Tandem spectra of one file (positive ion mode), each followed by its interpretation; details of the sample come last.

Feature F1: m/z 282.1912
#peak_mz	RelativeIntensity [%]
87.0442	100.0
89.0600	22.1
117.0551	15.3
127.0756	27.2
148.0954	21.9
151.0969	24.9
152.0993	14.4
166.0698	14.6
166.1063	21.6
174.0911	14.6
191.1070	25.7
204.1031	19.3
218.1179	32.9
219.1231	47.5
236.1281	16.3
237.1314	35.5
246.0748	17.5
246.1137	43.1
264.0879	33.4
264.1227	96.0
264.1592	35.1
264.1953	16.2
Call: Best ion formula, uncertain: C12H28NO6+. tR 201 s.

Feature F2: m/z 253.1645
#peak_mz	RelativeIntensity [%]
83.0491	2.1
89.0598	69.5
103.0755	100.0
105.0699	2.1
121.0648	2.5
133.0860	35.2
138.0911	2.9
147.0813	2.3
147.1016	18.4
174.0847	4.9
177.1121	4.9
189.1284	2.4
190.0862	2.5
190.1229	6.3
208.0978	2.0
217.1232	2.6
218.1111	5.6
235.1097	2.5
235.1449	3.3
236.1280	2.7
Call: Tentatively 2,5,8,11,14-Pentaoxahexadecan-16-ol, COCCOCCOCCOCCOCCO or a related isomer (C11H24O6, [M+H]+). Likely class: Organooxygen compounds. (p = 0.55). tR 202 s.
Candidates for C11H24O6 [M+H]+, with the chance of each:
- 2,5,8,11,14-Pentaoxahexadecan-16-ol, COCCOCCOCCOCCOCCO, p=21%
- other, p=79%
Peaks:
- 89.0598 C4H9O2+
- 103.0755 C5H11O2+
- 133.0860 C6H13O3+
- 147.1016 C7H15O3+
- 177.1121 C8H17O4+

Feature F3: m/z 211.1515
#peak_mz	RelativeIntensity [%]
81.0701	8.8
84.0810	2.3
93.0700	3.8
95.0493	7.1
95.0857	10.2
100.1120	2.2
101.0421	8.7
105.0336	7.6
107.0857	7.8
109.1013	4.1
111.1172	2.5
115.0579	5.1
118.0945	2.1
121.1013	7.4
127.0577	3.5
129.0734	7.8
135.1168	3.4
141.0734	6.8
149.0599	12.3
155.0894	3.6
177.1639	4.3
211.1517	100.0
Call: Losses from the precursor: H2S to 177.1639, C4H8 to 155.0894. By mass alone: 135.1168 C10H15+, 121.1013 C9H13+, 111.1172 C8H15+, 109.1013 C8H13+, 107.0857 C8H11+, 100.1120 C6H14N+, 95.0857 C7H11+, 93.0700 C7H9+, 84.0810 C5H10N+, 81.0701 C6H9+. Commonly read as 84.0810 (lysine or pipecolate immonium), though other structures fit. tR 203 s.

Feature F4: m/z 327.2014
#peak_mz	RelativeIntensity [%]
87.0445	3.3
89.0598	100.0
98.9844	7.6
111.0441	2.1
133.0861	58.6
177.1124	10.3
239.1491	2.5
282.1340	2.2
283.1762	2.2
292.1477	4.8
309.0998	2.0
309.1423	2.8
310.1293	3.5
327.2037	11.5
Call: Tentatively heptaethylene glycol, OCCOCCOCCOCCOCCOCCOCCO or a related isomer (C14H30O8, [M+H]+). (p = 0.69). tR 203 s.
Candidates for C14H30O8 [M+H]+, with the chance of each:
- heptaethylene glycol, OCCOCCOCCOCCOCCOCCOCCO, p=14%
- other, p=86%
Peaks:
- 89.0598 C4H9O2+
- 133.0861 C6H13O3+
- 177.1124 C8H17O4+
- 327.2037 C14H31O8+ precursor

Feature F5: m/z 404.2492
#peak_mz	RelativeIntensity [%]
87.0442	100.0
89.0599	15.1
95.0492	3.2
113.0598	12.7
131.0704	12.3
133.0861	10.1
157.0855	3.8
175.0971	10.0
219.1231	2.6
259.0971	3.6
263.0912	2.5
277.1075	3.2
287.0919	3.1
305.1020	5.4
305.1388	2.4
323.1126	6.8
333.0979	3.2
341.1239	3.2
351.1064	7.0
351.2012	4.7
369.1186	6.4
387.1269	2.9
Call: Best ion formula, uncertain: C16H38NO10+. This ion alone may not settle the call. (p = 0.79). tR 204 s.
Peaks:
- 87.0442 C4H7O2+
- 89.0599 C4H9O2+
- 113.0598 C6H9O2+
- 131.0704 C6H11O3+
- 133.0861 C6H13O3+
- 175.0971 C8H15O4+
- 351.2012 C16H31O8+

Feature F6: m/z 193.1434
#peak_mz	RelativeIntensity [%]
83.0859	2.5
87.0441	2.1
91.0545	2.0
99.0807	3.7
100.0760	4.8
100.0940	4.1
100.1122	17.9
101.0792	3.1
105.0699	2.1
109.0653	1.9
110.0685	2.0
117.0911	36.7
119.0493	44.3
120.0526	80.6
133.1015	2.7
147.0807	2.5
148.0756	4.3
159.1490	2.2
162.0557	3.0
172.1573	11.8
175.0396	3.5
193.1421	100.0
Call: By mass alone: 117.0911 C6H13O2+, 100.1122 C6H14N+. tR 205 s.

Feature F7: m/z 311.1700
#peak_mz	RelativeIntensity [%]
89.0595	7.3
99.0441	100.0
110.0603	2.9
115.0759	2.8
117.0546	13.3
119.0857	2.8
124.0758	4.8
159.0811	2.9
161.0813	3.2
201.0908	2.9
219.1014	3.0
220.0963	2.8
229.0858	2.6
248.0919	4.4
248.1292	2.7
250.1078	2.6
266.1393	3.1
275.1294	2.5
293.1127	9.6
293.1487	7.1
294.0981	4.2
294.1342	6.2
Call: Ion C13H27O8+, likely [M+H]+ of C13H26O8; structure open. (p = 0.73). tR 207 s.
Peaks:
- 89.0595 C4H9O2+
- 99.0441 C5H7O2+
- 117.0546 C5H9O3+

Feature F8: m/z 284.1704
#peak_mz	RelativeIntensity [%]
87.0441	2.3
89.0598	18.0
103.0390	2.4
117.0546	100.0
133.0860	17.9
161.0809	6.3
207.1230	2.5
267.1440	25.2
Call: [M+NH4]+ of C11H22O7; best candidate, uncertain: COC(=O)COCCOCCOCCOCCO. Likely class: Carboxylic acids and derivatives. (p = 0.69). tR 207 s.
Candidates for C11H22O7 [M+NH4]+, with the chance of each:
- COC(=O)COCCOCCOCCOCCO, p=69%
- other, p=31%
Peaks:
- 89.0598 C4H9O2+
- 117.0546 C5H9O3+
- 133.0860 C6H13O3+
- 267.1440 C11H23O7+

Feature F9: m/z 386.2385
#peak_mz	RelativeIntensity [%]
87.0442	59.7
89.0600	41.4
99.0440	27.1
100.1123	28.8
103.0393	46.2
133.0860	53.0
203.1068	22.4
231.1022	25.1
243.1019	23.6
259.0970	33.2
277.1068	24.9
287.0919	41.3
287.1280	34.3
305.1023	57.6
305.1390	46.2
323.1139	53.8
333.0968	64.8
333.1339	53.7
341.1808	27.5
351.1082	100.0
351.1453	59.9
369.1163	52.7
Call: Ion formula C16H36NO9+; adduct and structure open. Some main peaks are unassigned, so the spectrum may be mixed. tR 209 s.

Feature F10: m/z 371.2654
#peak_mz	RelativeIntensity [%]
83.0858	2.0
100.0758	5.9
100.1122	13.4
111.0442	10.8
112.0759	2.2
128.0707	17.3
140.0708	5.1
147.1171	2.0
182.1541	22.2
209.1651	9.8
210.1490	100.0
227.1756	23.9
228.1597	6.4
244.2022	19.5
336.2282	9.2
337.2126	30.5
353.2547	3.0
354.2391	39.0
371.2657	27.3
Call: Likely N'-[6-[(6-amino-6-oxohexanoyl)amino]hexyl]hexanediamide, NC(=O)CCCCC(=O)NCCCCCCNC(=O)CCCCC(N)=O (C18H34N4O4, [M+H]+). (p = 0.76). tR 209 s.
Candidates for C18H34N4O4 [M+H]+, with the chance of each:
- N'-[6-[(6-amino-6-oxohexanoyl)amino]hexyl]hexanediamide, NC(=O)CCCCC(=O)NCCCCCCNC(=O)CCCCC(N)=O, p=76%
- other, p=24%
Peaks:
- 100.0758 C5H10NO+ (*CCCCC(N)=O)
- 100.1122 C6H14N+
- 111.0442 C6H7O2+
- 128.0707 C6H10NO2+ (*C(=O)CCCCC(N)=O)
- 140.0708 C7H10NO2+
- 182.1541 C11H20NO+
- 209.1651 C12H21N2O+
- 210.1490 C12H20NO2+
- 227.1756 C12H23N2O2+ (*CCCCCCNC(=O)CCCCC(N)=O)
- 228.1597 C12H22NO3+
- 244.2022 C12H26N3O2+ (*NCCCCCCNC(=O)CCCCC(N)=O)
- 336.2282 C18H30N3O3+
- 354.2391 C18H32N3O4+
- 371.2657 C18H35N4O4+ precursor

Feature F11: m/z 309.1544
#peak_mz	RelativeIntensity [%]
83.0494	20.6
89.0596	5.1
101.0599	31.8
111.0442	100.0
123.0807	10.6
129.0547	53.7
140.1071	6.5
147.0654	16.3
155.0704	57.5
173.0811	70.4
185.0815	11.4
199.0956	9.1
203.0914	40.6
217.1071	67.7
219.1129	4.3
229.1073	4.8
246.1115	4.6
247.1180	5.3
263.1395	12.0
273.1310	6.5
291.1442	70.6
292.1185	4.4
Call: Tentatively O=C(CCCCC(=O)OCC(O)CO)OCCOCCO or a related isomer (C13H24O8, [M+H]+). (p = 0.51). tR 214 s.
Candidates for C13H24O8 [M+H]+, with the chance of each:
- O=C(CCCCC(=O)OCC(O)CO)OCCOCCO, p=27%
- other, p=73%
Peaks:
- 83.0494 C5H7O+
- 89.0596 C4H9O2+
- 101.0599 C5H9O2+
- 111.0442 C6H7O2+
- 123.0807 C8H11O+
- 129.0547 C6H9O3+
- 147.0654 C6H11O4+
- 155.0704 C8H11O3+
- 173.0811 C8H13O4+
- 203.0914 C9H15O5+
- 217.1071 C10H17O5+
- 229.1073 C11H17O5+
- 247.1180 C11H19O6+
- 291.1442 C13H23O7+

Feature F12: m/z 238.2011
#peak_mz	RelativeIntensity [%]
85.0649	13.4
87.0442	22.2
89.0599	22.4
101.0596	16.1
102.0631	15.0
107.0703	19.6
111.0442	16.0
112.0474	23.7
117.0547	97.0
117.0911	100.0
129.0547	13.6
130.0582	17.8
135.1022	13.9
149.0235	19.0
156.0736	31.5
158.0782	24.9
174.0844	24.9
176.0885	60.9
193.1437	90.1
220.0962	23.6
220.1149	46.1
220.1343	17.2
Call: Ion C11H28NO4+, likely [M+NH4]+ of C11H24O4; structure open. A better scan would help confirm this. (p = 0.70). tR 219 s.
Peaks:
- 85.0649 C5H9O+
- 87.0442 C4H7O2+
- 89.0599 C4H9O2+
- 101.0596 C5H9O2+
- 107.0703 C4H11O3+
- 117.0547 C5H9O3+
- 117.0911 C6H13O2+
- 135.1022 C6H15O3+
- 193.1437 C9H21O4+

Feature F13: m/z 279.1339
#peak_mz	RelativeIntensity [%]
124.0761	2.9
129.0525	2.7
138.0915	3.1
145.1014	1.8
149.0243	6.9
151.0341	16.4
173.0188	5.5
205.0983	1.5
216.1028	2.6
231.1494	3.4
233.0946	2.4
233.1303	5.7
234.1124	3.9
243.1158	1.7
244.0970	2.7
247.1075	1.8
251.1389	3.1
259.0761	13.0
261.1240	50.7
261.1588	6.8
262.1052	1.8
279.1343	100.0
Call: Ion C14H19N2O4+, likely [M+H]+ of C14H18N2O4; structure open. A better scan would help confirm this. (p = 0.73). tR 219 s.
Peaks:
- 124.0761 C7H10NO+
- 138.0915 C8H12NO+
- 149.0243 C8H5O3+
- 216.1028 C13H14NO2+
- 234.1124 C13H16NO3+
- 244.0970 C14H14NO3+
- 251.1389 C13H19N2O3+
- 261.1240 C14H17N2O3+
- 279.1343 C14H19N2O4+ precursor

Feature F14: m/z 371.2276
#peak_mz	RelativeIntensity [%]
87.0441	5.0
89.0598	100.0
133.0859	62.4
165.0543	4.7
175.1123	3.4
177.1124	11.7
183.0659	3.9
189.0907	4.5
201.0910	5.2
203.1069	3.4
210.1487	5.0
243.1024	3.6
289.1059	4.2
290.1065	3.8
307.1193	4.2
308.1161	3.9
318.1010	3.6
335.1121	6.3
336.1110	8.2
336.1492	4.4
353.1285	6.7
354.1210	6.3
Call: [M+H]+ of C16H34O9; best candidate, uncertain: Octaethylene glycol, OCCOCCOCCOCCOCCOCCOCCOCCO. (p = 0.64). tR 221 s.
Candidates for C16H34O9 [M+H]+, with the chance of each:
- Octaethylene glycol, OCCOCCOCCOCCOCCOCCOCCOCCO, p=64%
- other, p=36%
Peaks:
- 87.0441 C4H7O2+
- 89.0598 C4H9O2+
- 133.0859 C6H13O3+
- 165.0543 C9H9O3+
- 177.1124 C8H17O4+
- 189.0907 C12H13O2+
- 201.0910 C13H13O2+

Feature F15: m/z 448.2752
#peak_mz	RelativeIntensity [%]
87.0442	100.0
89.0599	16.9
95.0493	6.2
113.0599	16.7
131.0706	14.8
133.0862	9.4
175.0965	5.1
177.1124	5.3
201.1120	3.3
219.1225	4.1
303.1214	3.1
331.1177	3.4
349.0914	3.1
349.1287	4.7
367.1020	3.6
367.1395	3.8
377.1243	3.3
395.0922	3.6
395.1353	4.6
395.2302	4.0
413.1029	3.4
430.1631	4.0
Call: Best ion formula, uncertain: C18H42NO11+. (p = 0.66). tR 221 s.
Peaks:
- 87.0442 C4H7O2+
- 89.0599 C4H9O2+
- 95.0493 C6H7O+
- 113.0599 C6H9O2+
- 131.0706 C6H11O3+
- 133.0862 C6H13O3+
- 175.0965 C8H15O4+
- 177.1124 C8H17O4+
- 219.1225 C10H19O5+

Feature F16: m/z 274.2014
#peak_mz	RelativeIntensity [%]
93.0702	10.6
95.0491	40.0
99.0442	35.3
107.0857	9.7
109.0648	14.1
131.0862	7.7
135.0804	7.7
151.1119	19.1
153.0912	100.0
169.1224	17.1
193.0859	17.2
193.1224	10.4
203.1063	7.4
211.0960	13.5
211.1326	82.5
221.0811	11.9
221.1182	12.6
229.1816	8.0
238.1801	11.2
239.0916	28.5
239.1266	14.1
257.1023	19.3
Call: Best ion formula, uncertain: C14H28NO4+. A better scan would help confirm this. tR 223 s.

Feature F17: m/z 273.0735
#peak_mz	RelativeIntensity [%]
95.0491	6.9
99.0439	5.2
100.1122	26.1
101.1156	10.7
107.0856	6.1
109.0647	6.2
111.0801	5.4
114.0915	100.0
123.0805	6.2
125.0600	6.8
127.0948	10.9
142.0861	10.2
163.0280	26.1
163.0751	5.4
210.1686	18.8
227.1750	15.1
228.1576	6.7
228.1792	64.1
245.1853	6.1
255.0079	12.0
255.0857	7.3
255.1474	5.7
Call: Best ion formula, uncertain: C13H14NaO5+. A better scan would help confirm this. Some main peaks are unassigned, so the spectrum may be mixed. tR 225 s.

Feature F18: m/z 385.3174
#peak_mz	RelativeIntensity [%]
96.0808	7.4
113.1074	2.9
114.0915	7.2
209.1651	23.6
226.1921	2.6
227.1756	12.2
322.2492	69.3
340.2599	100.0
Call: Losses from the precursor: C2H7N to 340.2599. Formula candidates: C20H41N4O3+ (100% of fragment height). Top candidate: [M+H]+ of C20H40N4O3. Under C20H41N4O3+: fragment formulas: 340.2599 C18H34N3O3+, 322.2492 C18H32N3O2+, 227.1756 C12H23N2O2+, 209.1651 C12H21N2O+, 114.0915 C6H12NO+, 96.0808 C6H10N+. tR 226 s.

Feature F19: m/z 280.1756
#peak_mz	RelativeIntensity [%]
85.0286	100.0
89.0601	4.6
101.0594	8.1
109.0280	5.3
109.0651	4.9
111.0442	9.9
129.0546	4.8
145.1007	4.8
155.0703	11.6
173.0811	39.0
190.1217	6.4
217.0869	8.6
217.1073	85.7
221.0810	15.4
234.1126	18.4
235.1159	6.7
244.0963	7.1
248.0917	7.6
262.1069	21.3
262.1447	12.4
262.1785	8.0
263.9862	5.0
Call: Ion C12H26NO6+, likely [M+NH4]+ of C12H22O6; structure open. (p = 0.74). tR 228 s.
Peaks:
- 85.0286 C4H5O2+
- 89.0601 C4H9O2+
- 101.0594 C5H9O2+
- 109.0280 C6H5O2+
- 109.0651 C7H9O+
- 111.0442 C6H7O2+
- 129.0546 C6H9O3+
- 145.1007 C11H13+
- 217.1073 C10H17O5+

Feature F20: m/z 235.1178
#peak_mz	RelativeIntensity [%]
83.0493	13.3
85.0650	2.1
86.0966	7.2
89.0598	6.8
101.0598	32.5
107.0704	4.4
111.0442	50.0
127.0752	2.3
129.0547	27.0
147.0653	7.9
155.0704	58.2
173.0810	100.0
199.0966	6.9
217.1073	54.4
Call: [M+H]+ of C10H18O6; best candidate, uncertain: 6-[2-(2-hydroxyethoxy)ethoxy]-6-oxohexanoic acid, O=C(O)CCCCC(=O)OCCOCCO. Likely class: Hydroxy acids and derivatives. (p = 0.53). tR 228 s.
Candidates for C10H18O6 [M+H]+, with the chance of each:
- 6-[2-(2-hydroxyethoxy)ethoxy]-6-oxohexanoic acid, O=C(O)CCCCC(=O)OCCOCCO, p=53%
- bis(2-hydroxyethyl) hexanedioate, O=C(CCCCC(=O)OCCO)OCCO, p=18%
- other, p=29%
Peaks:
- 83.0493 C5H7O+
- 89.0598 C4H9O2+
- 101.0598 C5H9O2+
- 107.0704 C4H11O3+
- 111.0442 C6H7O2+
- 129.0547 C6H9O3+
- 147.0653 C6H11O4+
- 155.0704 C8H11O3+
- 173.0810 C8H13O4+
- 199.0966 C10H15O4+
- 217.1073 C10H17O5+

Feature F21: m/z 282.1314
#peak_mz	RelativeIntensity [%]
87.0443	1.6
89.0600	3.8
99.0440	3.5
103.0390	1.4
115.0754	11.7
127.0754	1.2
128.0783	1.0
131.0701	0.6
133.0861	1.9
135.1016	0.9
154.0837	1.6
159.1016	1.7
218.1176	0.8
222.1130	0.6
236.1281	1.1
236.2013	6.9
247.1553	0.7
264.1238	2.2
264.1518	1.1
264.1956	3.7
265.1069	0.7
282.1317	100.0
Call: Ion C12H21NNaO5+, likely [M+Na]+ of C12H21NO5; structure open. (p = 0.77). tR 230 s.
Peaks:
- 87.0443 C4H7O2+
- 89.0600 C4H9O2+
- 99.0440 C5H7O2+
- 103.0390 C4H7O3+
- 115.0754 C6H11O2+
- 127.0754 C7H11O2+
- 131.0701 C6H11O3+
- 133.0861 C6H13O3+
- 135.1016 C6H15O3+
- 154.0837 C6H13NNaO2+
- 159.1016 C8H15O3+
- 222.1130 C12H16NO3+
- 282.1317 C12H21NNaO5+ precursor

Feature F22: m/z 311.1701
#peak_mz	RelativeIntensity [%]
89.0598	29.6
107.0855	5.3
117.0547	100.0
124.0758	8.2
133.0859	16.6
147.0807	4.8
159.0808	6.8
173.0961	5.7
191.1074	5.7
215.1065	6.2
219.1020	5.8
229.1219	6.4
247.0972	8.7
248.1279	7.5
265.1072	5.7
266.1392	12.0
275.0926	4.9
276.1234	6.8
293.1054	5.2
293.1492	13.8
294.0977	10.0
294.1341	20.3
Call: Tentatively COC(=O)COCCOCCOCCOCCOCCO or a related isomer (C13H26O8, [M+H]+). (p = 0.51). tR 231 s.
Candidates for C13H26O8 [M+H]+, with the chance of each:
- COC(=O)COCCOCCOCCOCCOCCO, p=20%
- other, p=80%
Peaks:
- 89.0598 C4H9O2+
- 107.0855 C8H11+
- 117.0547 C5H9O3+
- 133.0859 C6H13O3+
- 147.0807 C10H11O+
- 159.0808 C11H11O+
- 191.1074 C12H15O2+

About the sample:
Source given for the study: environmental samples
Mass spectrometer: Q Exactive
Setting: coral reef
Material: reef water dissolved organic matter
Dataset: Moorea2021 Diel PearlJam Recharge
Accession: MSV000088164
